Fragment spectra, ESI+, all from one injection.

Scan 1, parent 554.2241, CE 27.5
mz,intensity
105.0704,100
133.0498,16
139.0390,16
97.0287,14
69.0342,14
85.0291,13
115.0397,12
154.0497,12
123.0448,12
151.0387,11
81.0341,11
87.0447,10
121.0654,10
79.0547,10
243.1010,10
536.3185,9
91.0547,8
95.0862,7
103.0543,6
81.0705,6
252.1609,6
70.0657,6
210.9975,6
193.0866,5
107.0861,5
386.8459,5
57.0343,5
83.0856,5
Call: Best ion formula, uncertain: C26H36NO12+.
Peak assignments: 57.0343 C3H5O+; 69.0342 C4H5O+; 79.0547 C6H7+; 81.0341 C5H5O+; 81.0705 C6H9+; 83.0856 C6H11+; 85.0291 C4H5O2+; 87.0447 C4H7O2+; 91.0547 C7H7+; 95.0862 C7H11+; 97.0287 C5H5O2+; 103.0543 C8H7+; 105.0704 C8H9+; 107.0861 C8H11+; 115.0397 C5H7O3+; 121.0654 C8H9O+; 123.0448 C7H7O2+; 133.0498 C5H9O4+; 139.0390 C7H7O3+; 151.0387 C8H7O3+; 154.0497 C7H8NO3+; 193.0866 C11H13O3+; 243.1010 C15H15O3+

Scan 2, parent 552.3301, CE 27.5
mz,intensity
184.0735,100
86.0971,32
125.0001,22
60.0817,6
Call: A weak lead: PC 18:1;O, C26H50NO9P, [M+H]+.
Peak assignments: 60.0817 C3H10N+; 86.0971 C5H12N+; 125.0001 C2H6O4P+; 184.0735 C5H15NO4P+

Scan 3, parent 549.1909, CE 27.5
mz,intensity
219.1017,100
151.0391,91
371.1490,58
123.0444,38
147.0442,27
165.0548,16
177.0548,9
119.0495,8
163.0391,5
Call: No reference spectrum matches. Tentative formulas, best first: C34H29O7+ (93% of fragment height). The first would be C34H28O7 as [M+H]+. If C34H29O7+: peaks explained: 219.1017 C13H15O3+, 177.0548 C10H9O3+, 165.0548 C9H9O3+, 163.0391 C9H7O3+, 151.0391 C8H7O3+, 147.0442 C9H7O2+, 123.0444 C7H7O2+, 119.0495 C8H7O+.

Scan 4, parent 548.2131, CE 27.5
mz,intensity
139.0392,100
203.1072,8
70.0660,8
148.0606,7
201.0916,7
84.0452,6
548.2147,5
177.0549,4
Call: Best ion formula, uncertain: C27H34NO11+.
Peak assignments: 70.0660 C4H8N+; 84.0452 C4H6NO+; 139.0392 C7H7O3+; 148.0606 C5H10NO4+; 177.0549 C10H9O3+; 201.0916 C13H13O2+; 203.1072 C13H15O2+; 548.2147 C27H34NO11+ (precursor)

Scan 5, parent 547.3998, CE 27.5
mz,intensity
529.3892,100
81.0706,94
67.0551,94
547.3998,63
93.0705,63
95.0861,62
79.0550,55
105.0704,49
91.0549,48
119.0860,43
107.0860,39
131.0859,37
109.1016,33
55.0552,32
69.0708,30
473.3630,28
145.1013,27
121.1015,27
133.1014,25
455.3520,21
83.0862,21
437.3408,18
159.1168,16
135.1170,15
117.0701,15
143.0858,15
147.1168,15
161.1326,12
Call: Best ion formula, uncertain: C33H55O6+.
Peak assignments: 55.0552 C4H7+; 67.0551 C5H7+; 69.0708 C5H9+; 79.0550 C6H7+; 81.0706 C6H9+; 83.0862 C6H11+; 91.0549 C7H7+; 93.0705 C7H9+; 95.0861 C7H11+; 105.0704 C8H9+; 107.0860 C8H11+; 109.1016 C8H13+; 117.0701 C9H9+; 119.0860 C9H11+; 121.1015 C9H13+; 131.0859 C10H11+; 133.1014 C10H13+; 135.1170 C10H15+; 143.0858 C11H11+; 145.1013 C11H13+; 147.1168 C11H15+; 159.1168 C12H15+; 161.1326 C12H17+; 437.3408 C30H45O2+ (loss of C3H10O4); 455.3520 C30H47O3+ (loss of C3H8O3); 473.3630 C30H49O4+ (loss of C3H6O2); 529.3892 C33H53O5+ (loss of H2O); 547.3998 C33H55O6+ (precursor)

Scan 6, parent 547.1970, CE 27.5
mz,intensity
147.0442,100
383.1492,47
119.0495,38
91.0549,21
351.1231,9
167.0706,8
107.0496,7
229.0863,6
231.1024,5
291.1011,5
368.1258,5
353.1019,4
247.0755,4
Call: C31H31O9+; most likely C31H30O9 as [M+H]+. No structure assigned.
Peak assignments: 91.0549 C7H7+; 107.0496 C7H7O+; 119.0495 C8H7O+; 147.0442 C9H7O2+; 167.0706 C9H11O3+; 229.0863 C14H13O3+; 231.1024 C14H15O3+; 247.0755 C17H11O2+; 291.1011 C19H15O3+; 351.1231 C21H19O5+ (loss of C10H12O4); 353.1019 C20H17O6+ (loss of C11H14O3); 383.1492 C22H23O6+ (loss of C9H8O3)

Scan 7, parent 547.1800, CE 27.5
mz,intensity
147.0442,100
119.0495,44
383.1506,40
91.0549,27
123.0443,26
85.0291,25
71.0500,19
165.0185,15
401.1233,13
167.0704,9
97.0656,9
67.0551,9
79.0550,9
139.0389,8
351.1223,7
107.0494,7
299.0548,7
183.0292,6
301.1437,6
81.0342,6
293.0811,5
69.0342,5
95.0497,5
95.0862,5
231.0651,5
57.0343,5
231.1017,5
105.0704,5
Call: Best ion formula, uncertain: C27H31O12+. This spectrum alone may not be enough to confirm it.
Peak assignments: 57.0343 C3H5O+; 67.0551 C5H7+; 69.0342 C4H5O+; 71.0500 C4H7O+; 79.0550 C6H7+; 81.0342 C5H5O+; 85.0291 C4H5O2+; 91.0549 C7H7+; 95.0497 C6H7O+; 95.0862 C7H11+; 97.0656 C6H9O+; 105.0704 C8H9+; 107.0494 C7H7O+; 119.0495 C8H7O+; 123.0443 C7H7O2+; 139.0389 C7H7O3+; 147.0442 C9H7O2+; 165.0185 C8H5O4+; 167.0704 C9H11O3+; 183.0292 C8H7O5+; 231.0651 C13H11O4+; 231.1017 C14H15O3+; 293.0811 C18H13O4+; 299.0548 C16H11O6+; 301.1437 C18H21O4+; 351.1223 C21H19O5+ (loss of C6H12O7); 383.1506 C22H23O6+ (loss of C5H8O6); 401.1233 C21H21O8+ (loss of C6H10O4)

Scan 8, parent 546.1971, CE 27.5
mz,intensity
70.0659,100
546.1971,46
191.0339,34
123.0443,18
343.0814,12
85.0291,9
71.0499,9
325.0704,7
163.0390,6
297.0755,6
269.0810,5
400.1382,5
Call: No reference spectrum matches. No formula scored well. Small ions: 123.0443 C7H7O2+, 85.0291 C4H5O2+.

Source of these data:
Study organism: Saraca dives
Mass spectrometer: Q Exactive
Data set: Reference metabolome of Saraca dives, several tissues, redundant spectra removed
